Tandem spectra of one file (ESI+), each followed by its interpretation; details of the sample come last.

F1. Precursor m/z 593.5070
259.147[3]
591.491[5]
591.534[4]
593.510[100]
Best ion formula, uncertain: C37H69O5+. This scan alone may not settle the call. Retention time: 10.5 min.

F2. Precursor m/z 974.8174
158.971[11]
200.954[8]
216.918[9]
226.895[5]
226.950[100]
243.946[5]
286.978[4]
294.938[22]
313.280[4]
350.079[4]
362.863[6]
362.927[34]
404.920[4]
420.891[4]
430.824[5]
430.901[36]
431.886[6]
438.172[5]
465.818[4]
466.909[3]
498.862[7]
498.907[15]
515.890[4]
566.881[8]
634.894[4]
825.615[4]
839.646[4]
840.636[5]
Best ion formula, uncertain: C63H108NO6+. This scan alone may not settle the call. Some main peaks are unassigned, so the spectrum may be mixed. Retention time: 12.1 min.

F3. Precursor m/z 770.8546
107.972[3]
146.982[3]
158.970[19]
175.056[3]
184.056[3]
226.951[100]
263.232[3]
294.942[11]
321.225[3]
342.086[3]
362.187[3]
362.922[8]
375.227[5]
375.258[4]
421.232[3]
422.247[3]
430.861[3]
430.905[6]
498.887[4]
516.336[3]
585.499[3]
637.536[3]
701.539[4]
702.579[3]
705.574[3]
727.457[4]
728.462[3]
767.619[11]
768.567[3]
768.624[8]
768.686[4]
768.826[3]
Reads as salt cluster ion (C11H7O18F6Na10+). Retention time: 11.3 min.

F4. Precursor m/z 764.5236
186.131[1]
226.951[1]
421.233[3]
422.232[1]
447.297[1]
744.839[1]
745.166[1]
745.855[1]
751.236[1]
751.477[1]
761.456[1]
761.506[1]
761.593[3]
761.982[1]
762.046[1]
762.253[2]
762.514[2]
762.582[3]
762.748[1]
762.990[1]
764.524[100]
Best ion formula, uncertain: C43H75NO8P+. This scan alone may not settle the call. Retention time: 11.3 min.

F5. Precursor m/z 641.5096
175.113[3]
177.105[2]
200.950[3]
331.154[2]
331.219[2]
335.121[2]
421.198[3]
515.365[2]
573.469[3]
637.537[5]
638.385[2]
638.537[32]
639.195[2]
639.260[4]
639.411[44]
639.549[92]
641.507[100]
Likely inorganic or metal-containing ion. Retention time: 10.3 min.

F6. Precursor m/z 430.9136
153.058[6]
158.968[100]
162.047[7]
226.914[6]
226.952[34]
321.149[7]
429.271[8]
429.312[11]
Reads as salt cluster ion (C6O6F9Na4+). Retention time: 10.9 min.

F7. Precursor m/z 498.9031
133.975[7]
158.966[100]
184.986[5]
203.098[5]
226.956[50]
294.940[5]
Likely inorganic or metal-containing ion. Retention time: 11.7 min.

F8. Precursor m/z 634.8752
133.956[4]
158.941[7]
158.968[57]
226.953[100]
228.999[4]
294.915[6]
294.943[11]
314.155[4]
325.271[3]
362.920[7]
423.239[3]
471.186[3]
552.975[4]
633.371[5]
Likely inorganic or metal-containing ion. Retention time: 11.8 min.

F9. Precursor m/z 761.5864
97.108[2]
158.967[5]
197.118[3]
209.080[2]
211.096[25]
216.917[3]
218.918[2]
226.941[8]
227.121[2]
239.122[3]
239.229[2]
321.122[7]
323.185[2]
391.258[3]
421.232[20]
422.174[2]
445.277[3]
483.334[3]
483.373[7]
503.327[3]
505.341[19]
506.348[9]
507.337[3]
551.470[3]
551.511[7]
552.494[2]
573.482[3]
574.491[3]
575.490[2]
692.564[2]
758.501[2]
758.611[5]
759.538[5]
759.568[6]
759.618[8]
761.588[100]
Best ion formula, uncertain: C42H83NO8P+. What was isolated is the M+1 isotope of that ion. Retention time: 10.5 min.

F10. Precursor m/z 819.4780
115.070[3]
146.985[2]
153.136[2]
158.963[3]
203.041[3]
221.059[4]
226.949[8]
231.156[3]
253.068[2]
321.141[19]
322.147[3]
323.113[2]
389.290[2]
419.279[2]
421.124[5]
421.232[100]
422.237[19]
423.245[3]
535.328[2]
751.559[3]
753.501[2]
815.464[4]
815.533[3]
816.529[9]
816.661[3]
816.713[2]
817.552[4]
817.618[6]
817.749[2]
Best ion formula, uncertain: C36H78NaO14P2+. Retention time: 11.1 min.

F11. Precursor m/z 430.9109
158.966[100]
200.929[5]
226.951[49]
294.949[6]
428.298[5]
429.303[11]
Reads as salt cluster ion (C6O6F9Na4+). Retention time: 12.0 min.

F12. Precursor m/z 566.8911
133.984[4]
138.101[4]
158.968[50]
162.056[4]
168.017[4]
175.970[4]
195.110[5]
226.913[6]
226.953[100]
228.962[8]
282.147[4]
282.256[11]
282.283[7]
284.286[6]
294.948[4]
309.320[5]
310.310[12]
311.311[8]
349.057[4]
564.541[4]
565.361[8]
Reads as salt cluster ion (C8H8O16Na9+). Retention time: 10.6 min.

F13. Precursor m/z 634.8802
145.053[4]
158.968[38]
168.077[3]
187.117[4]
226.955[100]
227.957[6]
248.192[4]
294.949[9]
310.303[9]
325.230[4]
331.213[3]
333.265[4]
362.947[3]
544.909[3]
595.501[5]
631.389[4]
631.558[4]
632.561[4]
Likely inorganic or metal-containing ion. Retention time: 11.4 min.

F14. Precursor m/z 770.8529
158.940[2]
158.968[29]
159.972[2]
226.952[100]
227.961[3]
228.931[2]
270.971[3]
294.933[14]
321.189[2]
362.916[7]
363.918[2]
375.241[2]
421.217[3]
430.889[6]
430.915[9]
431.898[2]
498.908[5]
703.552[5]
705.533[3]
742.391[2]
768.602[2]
Reads as salt cluster ion (C11H7O18F6Na10+). Retention time: 12.0 min.

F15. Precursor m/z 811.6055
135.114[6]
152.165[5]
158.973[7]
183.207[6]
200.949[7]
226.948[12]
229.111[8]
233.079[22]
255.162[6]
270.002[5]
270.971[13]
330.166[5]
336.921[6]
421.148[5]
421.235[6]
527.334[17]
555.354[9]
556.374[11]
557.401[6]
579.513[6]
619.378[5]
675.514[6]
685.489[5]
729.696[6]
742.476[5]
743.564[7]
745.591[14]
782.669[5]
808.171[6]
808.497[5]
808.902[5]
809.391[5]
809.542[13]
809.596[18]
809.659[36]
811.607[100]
Best ion formula, uncertain: C44H86NNaO8P+. What was isolated is the M+1 isotope of that ion. Retention time: 11.2 min.

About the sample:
Source given for the study: animalia
Instrument: maXis
Preparation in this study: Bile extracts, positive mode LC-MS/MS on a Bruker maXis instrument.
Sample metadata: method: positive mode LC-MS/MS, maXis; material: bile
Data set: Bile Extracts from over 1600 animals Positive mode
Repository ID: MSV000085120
